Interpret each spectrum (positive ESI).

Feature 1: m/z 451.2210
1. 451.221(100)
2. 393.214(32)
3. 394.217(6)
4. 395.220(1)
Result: Ranked ion formulas (unconfirmed): C26H31N2O5+ 0.09. Eluted at 211 s.

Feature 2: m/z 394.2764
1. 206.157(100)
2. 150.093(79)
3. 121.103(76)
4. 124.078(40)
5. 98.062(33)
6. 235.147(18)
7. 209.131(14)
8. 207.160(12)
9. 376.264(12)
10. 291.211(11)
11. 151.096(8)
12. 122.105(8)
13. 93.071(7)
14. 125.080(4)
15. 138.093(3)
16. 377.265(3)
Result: Precursor loses H2O to 376.264. Small ions: 121.103 C9H13+, 98.062 C5H8NO+, 93.071 C7H9+. Eluted at 216 s.

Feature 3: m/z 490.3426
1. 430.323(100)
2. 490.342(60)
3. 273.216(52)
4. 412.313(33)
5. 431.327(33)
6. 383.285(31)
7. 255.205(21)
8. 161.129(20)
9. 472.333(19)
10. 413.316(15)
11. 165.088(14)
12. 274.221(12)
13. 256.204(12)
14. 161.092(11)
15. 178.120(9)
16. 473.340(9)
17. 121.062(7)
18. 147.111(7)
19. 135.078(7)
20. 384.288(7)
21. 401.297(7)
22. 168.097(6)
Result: Precursor loses H2O to 472.333, C2H4O2 to 430.323. Small ions: 147.111 C6H15N2O2+. Eluted at 368 s.

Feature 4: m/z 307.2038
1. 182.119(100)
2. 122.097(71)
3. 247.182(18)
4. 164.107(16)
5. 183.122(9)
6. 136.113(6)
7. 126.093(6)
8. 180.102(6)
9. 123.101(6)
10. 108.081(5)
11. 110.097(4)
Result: Best ion formula, uncertain: C17H27N2O3+. Eluted at 344 s.
Annotated peaks: 108.081 C7H10N+; 122.097 C8H12N+; 126.093 C7H12NO+; 136.113 C9H14N+; 164.107 C10H14NO+; 180.102 C10H14NO2+; 182.119 C10H16NO2+; 247.182 C15H23N2O+ loss of C2H4O2

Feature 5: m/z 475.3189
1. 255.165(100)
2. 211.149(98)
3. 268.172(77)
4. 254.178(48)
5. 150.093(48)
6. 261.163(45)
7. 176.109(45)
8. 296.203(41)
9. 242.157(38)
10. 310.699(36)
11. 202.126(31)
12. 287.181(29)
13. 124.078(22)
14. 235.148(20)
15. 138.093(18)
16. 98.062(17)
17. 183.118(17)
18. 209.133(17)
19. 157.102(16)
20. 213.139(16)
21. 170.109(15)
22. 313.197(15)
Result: Small ions: 138.093 C8H12NO+. Ranked ion formulas (unconfirmed): C24H47N2O5S+ 0.22. Eluted at 269 s.

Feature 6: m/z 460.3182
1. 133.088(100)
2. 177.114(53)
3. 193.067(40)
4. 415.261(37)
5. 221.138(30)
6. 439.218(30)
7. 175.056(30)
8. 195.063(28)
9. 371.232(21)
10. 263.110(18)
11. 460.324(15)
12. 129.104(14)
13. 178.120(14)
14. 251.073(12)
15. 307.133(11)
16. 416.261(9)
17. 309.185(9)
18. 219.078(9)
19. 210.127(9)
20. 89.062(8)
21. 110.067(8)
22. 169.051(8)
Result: Precursor loses C2H7N to 415.261. Small ions: 129.104 C6H13N2O+. Eluted at 208 s.

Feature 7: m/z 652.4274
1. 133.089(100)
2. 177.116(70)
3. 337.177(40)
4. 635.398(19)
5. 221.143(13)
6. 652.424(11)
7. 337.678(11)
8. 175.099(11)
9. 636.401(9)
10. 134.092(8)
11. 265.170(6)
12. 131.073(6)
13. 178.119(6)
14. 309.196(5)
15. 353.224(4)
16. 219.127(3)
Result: Precursor loses NH3 to 635.398. Ranked ion formulas (unconfirmed): C32H62NO12+ 0.21. Eluted at 253 s.

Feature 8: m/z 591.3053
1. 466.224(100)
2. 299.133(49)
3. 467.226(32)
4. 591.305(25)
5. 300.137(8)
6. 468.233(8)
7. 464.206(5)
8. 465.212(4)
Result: Best ion formula, uncertain: C33H41N4O6+. What was isolated is the M+2 isotope of that ion. Eluted at 366 s.

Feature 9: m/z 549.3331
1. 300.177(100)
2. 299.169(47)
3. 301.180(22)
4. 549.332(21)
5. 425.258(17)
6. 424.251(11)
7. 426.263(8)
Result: Best ion formula, uncertain: C32H43N4O4+. What was isolated is the M+2 isotope of that ion. Eluted at 365 s.

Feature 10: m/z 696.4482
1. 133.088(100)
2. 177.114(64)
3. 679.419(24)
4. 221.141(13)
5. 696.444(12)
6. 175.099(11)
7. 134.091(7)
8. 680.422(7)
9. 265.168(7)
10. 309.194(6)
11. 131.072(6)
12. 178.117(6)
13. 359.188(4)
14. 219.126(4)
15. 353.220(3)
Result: Precursor loses NH3 to 679.419. Eluted at 261 s.

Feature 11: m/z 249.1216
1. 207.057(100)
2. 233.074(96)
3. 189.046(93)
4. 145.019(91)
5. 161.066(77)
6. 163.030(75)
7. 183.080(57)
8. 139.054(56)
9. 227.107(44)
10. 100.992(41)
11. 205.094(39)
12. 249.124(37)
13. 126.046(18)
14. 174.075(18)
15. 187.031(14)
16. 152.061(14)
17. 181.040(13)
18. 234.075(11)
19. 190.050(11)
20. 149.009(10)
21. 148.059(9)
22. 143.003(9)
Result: Reads as calcium adduct ion (CaC10H24NOCl+). Eluted at 218 s.

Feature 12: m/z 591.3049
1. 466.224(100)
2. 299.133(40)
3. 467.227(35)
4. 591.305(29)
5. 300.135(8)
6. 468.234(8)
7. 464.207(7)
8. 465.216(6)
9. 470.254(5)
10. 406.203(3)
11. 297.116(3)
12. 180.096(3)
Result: Ranked ion formulas (unconfirmed): C26H47N4O9S+ 0.15; C34H43N2O7+ 0.14; C29H43N4O9+ 0.12. Eluted at 365 s.

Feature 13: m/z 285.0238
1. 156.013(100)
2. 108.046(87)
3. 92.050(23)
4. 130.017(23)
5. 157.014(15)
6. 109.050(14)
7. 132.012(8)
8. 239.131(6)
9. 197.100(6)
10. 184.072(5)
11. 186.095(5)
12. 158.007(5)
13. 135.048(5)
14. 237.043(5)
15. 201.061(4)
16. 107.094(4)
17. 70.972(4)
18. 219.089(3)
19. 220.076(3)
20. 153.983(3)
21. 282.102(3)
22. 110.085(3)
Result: [M+H]+ of C10H9ClN4O2S, probably Sulfachloropyridazine, Nc1ccc(S(=O)(=O)Nc2ccc(Cl)nn2)cc1. Likely class: Benzene and substituted derivatives. Eluted at 225 s.
Candidates for C10H9ClN4O2S [M+H]+, with the chance of each: Sulfachloropyridazine, Nc1ccc(S(=O)(=O)Nc2ccc(Cl)nn2)cc1 0.80; Sulfaclozine, Nc1ccc(S(=O)(=O)Nc2cncc(Cl)n2)cc1 0.06; other 0.14
Annotated peaks: 92.050 C6H6N+ (*c1ccc(N)cc1); 108.046 C6H6NO+; 130.017 C4H5ClN3+ (*Nc1ccc(Cl)nn1); 132.012 C4H6NO2S+; 156.013 C6H6NO2S+ (*S(=O)(=O)c1ccc(N)cc1); 237.043 C9H9N4O2S+ loss of CHCl

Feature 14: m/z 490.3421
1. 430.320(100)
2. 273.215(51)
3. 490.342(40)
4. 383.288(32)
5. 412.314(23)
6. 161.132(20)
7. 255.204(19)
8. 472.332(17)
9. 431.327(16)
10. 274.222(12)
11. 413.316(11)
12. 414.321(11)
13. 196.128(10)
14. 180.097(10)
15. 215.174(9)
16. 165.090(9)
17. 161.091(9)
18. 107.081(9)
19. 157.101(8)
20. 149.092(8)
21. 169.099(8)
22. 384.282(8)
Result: Precursor loses H2O to 472.332, C2H4O2 to 430.320. Eluted at 365 s.

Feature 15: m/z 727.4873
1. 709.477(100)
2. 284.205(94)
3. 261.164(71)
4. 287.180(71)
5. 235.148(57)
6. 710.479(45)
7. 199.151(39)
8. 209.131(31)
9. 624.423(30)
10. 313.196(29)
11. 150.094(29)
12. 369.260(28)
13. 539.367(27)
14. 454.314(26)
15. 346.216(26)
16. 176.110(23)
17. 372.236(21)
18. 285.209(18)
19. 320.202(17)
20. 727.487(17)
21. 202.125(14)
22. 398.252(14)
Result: Precursor loses H2O to 709.477. Ranked ion formulas (unconfirmed): C46H67N2O3S+ 0.43. Eluted at 251 s.

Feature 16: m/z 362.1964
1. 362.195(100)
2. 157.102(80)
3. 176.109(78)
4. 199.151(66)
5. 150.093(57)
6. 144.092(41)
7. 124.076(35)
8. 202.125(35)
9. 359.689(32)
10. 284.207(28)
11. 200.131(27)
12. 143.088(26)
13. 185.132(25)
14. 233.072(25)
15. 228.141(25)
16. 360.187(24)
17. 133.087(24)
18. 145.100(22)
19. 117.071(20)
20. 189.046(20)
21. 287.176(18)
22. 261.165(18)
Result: Ranked ion formulas (unconfirmed): C17H32NO5S+ 0.13. Eluted at 263 s.

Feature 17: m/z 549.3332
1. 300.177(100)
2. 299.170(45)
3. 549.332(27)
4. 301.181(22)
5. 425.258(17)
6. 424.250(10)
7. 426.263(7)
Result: Best ion formula, uncertain: C32H43N4O4+. What was isolated is the M+2 isotope of that ion. Eluted at 363 s.

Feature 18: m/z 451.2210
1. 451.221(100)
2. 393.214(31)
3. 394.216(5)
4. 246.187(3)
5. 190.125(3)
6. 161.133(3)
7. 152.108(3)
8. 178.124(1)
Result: Ranked ion formulas (unconfirmed): C26H31N2O5+ 0.11. Eluted at 213 s.

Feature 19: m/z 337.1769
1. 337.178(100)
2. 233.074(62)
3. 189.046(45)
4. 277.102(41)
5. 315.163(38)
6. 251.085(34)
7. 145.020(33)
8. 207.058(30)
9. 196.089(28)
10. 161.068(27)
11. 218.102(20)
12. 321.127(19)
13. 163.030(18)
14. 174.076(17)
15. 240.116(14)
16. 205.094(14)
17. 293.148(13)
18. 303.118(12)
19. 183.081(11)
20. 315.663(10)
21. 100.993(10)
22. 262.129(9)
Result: Reads as calcium adduct ion (CaC17H29O4+). Eluted at 253 s.

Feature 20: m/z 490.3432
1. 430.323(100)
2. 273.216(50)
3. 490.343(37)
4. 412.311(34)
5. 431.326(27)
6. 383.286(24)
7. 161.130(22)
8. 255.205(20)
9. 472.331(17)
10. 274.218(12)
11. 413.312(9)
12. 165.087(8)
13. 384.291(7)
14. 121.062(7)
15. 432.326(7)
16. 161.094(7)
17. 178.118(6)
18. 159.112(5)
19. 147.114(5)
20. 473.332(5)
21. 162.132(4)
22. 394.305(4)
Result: Precursor loses H2O to 472.331, C2H4O2 to 430.323. Eluted at 369 s.

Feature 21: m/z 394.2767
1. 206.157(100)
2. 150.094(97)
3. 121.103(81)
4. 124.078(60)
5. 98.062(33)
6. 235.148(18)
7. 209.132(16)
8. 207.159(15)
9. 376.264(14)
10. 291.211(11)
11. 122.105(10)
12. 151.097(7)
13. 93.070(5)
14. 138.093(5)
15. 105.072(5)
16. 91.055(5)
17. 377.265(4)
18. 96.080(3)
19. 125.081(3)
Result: Precursor loses H2O to 376.264. Small ions: 98.062 C5H8NO+. Eluted at 218 s.

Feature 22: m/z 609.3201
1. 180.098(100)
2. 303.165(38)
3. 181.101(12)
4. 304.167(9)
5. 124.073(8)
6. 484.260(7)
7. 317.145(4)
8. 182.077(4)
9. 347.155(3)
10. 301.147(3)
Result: Ion C33H45N4O7+, likely [M+H]+ of C33H44N4O7; structure open. Likely class: Tetrapyrroles and derivatives. Eluted at 357 s.
Candidates for C33H44N4O7 [M+H]+, with the chance of each: CCC1=C(C)C(Cc2[nH]c(Cc3[nH]c(CC4NC(=O)C(C)=C4CCO)c(C)c3CCC(=O)O)c(CCC(=O)O)c2C)NC1=O 0.30; CC=C1C(=O)NC(Cc2[nH]c(Cc3[nH]c(=CC4NC(=O)C(C)C4CC)c(=CO)c3CCC(=O)O)c(CCC(=O)O)c2C)C1C 0.04; CCC1C(=O)NC(Cc2[nH]c(Cc3[nH]c(C=C4NC(=O)C(C)C4CC)c(C)c3CCC(=O)O)c(CCC(=O)O)c2C)C1=CO 0.04; other 0.62
Annotated peaks: 180.098 C5H14N3O4+; 303.165 C12H23N4O5+; 484.260 C30H34N3O3+

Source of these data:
Sample origin: Homo sapiens
Mass spectrometer: maXis
Study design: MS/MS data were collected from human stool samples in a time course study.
Material: stool
Method: maXis instrument, MS/MS
Data set: Human Stool Study from Human Stool
